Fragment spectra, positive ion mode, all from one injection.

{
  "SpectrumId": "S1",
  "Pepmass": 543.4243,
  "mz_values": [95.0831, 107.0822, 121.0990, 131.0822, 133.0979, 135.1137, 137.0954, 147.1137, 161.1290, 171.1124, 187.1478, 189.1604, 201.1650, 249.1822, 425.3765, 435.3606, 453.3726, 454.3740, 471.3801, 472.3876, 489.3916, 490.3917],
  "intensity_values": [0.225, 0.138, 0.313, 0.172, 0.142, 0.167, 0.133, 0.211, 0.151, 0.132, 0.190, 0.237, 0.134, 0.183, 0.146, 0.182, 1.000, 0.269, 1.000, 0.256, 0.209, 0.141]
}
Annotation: Losses from the precursor: 3 H2O to 489.3916. It comes off at 351 s.

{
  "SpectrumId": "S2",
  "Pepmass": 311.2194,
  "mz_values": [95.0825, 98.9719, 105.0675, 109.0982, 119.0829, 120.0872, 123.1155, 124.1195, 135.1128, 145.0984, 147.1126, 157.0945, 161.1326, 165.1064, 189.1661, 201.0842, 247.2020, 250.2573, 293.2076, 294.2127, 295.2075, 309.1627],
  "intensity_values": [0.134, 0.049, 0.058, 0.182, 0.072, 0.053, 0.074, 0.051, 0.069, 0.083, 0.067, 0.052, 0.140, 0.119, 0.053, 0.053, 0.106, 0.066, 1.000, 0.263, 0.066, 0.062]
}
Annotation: Best ion formula, uncertain: C16H32NaO4+. It comes off at 351 s.

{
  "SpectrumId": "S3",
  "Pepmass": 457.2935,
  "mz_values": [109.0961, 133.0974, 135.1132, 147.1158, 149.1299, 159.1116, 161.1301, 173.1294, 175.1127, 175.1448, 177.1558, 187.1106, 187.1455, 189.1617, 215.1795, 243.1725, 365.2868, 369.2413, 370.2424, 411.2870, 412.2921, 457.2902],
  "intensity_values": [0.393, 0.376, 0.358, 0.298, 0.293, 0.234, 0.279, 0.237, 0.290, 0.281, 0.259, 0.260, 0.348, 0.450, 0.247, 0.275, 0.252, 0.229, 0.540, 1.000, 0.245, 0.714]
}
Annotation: Losses from the precursor: CH2O2 to 411.2870. It comes off at 352 s.

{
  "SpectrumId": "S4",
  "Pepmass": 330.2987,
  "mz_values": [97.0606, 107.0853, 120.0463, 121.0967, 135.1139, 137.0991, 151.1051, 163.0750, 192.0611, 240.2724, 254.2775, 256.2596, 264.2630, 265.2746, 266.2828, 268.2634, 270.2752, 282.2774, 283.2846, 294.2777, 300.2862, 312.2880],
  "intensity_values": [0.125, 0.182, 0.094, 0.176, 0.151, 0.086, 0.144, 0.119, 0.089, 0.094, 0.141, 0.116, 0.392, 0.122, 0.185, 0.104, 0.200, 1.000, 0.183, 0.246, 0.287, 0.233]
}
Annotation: Losses from the precursor: H2O to 312.2880, 2 H2O to 294.2777, CH2O2 + H2O to 266.2828. Best ion formula, uncertain: C19H40NO3+. It comes off at 352 s.

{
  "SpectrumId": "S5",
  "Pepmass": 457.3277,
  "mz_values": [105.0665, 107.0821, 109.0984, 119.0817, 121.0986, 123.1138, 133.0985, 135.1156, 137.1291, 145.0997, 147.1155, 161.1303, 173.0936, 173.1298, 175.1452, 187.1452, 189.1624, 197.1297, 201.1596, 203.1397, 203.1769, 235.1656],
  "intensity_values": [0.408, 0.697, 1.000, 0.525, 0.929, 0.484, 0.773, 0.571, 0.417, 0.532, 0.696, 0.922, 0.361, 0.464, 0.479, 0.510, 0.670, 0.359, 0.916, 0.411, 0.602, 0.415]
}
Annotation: Best ion formula, uncertain: C27H46NaO4+. It comes off at 355 s.

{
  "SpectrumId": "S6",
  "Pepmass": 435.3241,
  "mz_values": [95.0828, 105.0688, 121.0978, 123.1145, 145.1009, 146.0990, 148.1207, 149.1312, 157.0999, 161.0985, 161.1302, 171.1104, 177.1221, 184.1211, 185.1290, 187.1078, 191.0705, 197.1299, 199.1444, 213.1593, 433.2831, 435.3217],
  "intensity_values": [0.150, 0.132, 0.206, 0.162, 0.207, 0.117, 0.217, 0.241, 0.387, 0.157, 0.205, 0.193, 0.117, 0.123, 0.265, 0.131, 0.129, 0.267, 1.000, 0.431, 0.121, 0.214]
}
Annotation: Best ion formula, uncertain: C30H43O2+. Much of the strong signal is not assigned to this ion. It comes off at 357 s.

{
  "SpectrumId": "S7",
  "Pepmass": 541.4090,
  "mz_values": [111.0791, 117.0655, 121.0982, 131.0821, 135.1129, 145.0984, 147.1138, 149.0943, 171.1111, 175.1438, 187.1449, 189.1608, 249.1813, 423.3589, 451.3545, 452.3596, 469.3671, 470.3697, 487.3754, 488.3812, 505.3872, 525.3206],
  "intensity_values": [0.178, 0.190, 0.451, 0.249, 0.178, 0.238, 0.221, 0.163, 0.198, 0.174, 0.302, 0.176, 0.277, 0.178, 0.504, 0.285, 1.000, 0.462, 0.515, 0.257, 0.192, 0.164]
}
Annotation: Losses from the precursor: 2 H2O to 505.3872. The ion is C31H57O7+. Much of the strong signal is not assigned to this ion. It comes off at 359 s.

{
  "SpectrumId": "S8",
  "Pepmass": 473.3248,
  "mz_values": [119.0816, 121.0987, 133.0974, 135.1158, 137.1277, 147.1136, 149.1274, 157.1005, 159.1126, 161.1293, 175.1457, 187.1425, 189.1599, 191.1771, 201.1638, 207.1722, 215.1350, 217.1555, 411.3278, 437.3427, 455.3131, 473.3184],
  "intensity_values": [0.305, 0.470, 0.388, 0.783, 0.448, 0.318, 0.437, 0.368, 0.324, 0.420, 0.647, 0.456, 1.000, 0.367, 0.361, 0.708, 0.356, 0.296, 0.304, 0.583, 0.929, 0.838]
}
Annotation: Losses from the precursor: H2O to 455.3131. Small ions: 159.1126 C7H15N2O2+, 157.1005 C12H13+, 119.0816 C4H11N2O2+. It comes off at 360 s.

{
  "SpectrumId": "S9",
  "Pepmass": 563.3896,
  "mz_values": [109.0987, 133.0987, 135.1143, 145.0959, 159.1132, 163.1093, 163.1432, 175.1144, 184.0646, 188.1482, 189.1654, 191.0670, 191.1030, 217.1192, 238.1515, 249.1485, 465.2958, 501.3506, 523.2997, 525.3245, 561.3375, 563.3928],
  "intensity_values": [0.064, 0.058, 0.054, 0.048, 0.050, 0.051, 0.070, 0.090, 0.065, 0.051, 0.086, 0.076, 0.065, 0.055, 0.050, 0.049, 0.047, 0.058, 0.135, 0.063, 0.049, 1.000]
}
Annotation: The ion is C31H56NaO7+. This ion alone may not settle the call. It comes off at 361 s.

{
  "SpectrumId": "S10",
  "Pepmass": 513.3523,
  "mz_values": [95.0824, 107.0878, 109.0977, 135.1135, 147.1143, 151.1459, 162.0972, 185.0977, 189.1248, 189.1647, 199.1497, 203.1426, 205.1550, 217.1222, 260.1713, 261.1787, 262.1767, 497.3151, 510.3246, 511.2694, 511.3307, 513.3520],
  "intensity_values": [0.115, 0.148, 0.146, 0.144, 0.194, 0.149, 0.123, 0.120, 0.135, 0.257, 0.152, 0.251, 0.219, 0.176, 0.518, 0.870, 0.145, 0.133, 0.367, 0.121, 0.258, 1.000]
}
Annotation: Best ion formula, uncertain: C30H50NaO5+. This scan alone may not settle the call. It comes off at 364 s.

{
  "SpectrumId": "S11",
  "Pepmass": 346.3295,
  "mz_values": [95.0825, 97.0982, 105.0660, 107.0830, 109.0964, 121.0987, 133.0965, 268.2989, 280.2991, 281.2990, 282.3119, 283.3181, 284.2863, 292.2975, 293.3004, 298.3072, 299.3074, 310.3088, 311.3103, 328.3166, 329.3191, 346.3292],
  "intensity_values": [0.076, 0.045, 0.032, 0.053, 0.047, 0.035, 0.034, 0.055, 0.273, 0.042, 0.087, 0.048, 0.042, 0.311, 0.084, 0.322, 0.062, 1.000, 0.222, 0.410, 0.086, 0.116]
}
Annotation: Losses from the precursor: 2 H2O to 310.3088, 3 H2O to 292.2975. The ion is C20H44NO3+. This scan alone may not settle the call. It comes off at 364 s.

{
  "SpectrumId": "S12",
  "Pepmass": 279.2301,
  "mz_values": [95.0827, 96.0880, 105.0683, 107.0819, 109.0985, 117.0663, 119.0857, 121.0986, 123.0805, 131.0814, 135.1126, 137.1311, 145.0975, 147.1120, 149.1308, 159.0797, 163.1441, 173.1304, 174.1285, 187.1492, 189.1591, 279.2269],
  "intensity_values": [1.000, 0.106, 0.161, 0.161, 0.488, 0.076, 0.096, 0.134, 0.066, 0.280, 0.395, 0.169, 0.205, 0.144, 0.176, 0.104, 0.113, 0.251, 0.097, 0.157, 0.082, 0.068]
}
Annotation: The ion is C18H31O2+. This scan alone may not settle the call. Much of the strong signal is not assigned to this ion. It comes off at 365 s.

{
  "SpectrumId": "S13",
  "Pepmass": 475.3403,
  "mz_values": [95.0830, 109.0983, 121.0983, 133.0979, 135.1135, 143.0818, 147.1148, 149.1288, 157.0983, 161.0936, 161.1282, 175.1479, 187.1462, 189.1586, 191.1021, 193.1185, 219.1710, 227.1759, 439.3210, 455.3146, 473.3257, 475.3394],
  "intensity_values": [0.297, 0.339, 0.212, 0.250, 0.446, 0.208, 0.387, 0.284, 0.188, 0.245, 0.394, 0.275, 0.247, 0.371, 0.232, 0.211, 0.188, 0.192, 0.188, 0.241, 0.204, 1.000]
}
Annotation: Losses from the precursor: 2 H2O to 439.3210. Best ion formula, uncertain: C29H47O5+. Much of the strong signal is not assigned to this ion. It comes off at 365 s.

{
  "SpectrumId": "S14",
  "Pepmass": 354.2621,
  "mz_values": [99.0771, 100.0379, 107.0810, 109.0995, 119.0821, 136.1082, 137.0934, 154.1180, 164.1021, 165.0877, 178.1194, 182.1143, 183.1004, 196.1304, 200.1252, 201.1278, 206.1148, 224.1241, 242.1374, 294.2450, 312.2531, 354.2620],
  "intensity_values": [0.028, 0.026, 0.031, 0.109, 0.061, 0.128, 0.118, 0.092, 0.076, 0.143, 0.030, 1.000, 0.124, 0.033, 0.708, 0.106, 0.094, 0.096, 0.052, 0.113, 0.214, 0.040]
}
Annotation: Losses from the precursor: C2H2O to 312.2531. The ion is C20H36NO4+. This scan alone may not settle the call. Much of the strong signal is not assigned to this ion. It comes off at 366 s.

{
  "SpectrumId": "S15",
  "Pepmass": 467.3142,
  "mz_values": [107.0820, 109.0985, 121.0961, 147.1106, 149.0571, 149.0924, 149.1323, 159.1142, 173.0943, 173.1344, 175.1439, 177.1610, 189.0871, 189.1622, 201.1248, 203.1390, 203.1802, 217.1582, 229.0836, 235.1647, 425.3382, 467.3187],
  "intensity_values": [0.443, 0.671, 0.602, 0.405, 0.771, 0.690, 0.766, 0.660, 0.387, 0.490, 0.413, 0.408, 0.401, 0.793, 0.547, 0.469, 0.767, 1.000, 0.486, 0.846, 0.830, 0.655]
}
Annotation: Small ions: 149.1323 C11H17+. It comes off at 368 s.

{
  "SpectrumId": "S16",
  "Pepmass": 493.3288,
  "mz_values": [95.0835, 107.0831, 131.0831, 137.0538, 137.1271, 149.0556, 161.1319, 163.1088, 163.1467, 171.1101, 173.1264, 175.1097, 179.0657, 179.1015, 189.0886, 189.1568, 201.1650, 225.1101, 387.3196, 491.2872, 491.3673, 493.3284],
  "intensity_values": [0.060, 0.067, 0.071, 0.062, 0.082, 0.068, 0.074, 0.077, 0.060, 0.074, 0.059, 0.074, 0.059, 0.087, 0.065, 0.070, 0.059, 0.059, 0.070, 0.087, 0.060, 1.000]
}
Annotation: The ion is C30H46NaO4+. This ion alone may not settle the call. It comes off at 369 s.

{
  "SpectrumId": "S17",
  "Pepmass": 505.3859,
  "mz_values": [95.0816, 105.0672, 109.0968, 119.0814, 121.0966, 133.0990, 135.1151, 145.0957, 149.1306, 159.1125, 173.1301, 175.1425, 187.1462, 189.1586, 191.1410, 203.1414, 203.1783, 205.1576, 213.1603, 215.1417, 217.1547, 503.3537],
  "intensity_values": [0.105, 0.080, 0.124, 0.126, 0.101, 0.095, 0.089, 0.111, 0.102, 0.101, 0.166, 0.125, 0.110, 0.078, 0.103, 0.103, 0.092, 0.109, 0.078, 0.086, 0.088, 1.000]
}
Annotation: Best ion formula, uncertain: C31H53O5+. This scan alone may not settle the call. Much of the strong signal is not assigned to this ion. It comes off at 369 s.

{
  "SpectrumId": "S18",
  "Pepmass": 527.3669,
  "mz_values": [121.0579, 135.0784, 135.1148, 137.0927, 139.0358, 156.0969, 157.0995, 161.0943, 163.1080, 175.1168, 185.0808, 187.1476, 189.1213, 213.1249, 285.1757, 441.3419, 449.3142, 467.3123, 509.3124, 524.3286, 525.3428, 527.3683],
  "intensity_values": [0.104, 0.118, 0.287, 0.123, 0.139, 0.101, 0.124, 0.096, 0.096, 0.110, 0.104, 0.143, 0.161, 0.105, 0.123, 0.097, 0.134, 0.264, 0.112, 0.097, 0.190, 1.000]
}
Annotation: Best ion formula, uncertain: C31H52NaO5+. This ion alone may not settle the call. It comes off at 369 s.

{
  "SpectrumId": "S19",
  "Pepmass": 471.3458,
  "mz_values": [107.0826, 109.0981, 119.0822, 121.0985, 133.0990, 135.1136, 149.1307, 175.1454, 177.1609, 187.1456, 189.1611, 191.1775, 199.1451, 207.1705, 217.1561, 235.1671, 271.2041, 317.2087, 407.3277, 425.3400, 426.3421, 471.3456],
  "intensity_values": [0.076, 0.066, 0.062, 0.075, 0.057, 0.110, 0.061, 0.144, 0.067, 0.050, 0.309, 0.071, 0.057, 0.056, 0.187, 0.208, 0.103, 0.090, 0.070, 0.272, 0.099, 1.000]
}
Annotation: Losses from the precursor: CH2O2 to 425.3400. The ion is C30H47O4+. This scan alone may not settle the call. It comes off at 370 s.

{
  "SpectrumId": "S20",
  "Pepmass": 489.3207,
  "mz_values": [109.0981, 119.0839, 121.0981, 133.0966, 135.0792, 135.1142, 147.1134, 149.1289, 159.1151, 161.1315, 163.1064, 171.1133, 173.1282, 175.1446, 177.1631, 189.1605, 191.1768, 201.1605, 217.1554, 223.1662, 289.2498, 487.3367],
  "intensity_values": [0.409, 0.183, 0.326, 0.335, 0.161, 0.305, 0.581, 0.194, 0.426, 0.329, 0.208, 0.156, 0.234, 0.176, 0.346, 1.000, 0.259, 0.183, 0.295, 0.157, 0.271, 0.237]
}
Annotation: The ion is C29H45O6+. Much of the strong signal is not assigned to this ion. It comes off at 372 s.

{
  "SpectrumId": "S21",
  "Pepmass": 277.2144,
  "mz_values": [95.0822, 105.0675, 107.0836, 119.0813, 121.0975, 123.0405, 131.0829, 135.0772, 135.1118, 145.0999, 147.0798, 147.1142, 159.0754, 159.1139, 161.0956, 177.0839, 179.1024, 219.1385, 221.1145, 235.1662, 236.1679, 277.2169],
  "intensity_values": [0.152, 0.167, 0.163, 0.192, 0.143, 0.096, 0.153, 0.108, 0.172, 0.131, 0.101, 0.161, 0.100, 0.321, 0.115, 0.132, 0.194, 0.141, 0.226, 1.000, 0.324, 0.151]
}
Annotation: The ion is C18H29O2+. This scan alone may not settle the call. Much of the strong signal is not assigned to this ion. It comes off at 373 s.

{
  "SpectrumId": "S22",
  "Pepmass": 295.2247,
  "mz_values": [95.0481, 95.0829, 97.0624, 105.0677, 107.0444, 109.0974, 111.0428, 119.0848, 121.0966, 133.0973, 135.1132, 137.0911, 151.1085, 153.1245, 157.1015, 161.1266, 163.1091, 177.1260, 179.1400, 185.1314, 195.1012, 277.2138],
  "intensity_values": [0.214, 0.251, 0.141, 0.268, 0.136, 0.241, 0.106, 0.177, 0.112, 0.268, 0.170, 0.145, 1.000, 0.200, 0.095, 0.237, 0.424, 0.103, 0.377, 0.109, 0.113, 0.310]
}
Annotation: Losses from the precursor: H2O to 277.2138. The ion is C18H31O3+. This scan alone may not settle the call. Much of the strong signal is not assigned to this ion. It comes off at 374 s.

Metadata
Species: Atta texana
Instrument: maXis
Material: fungus garden
Method: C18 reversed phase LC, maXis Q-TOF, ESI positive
Setting: fungus garden layer D
Extract: dichloromethane-methanol (2:1)
Data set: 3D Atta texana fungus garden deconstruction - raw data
